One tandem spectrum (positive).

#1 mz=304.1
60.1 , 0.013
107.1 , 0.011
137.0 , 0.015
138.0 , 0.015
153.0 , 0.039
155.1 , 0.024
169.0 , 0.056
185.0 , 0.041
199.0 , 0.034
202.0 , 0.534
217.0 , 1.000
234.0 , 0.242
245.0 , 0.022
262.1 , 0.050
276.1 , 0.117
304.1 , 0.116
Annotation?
The ion is C13H23NO3PS+.
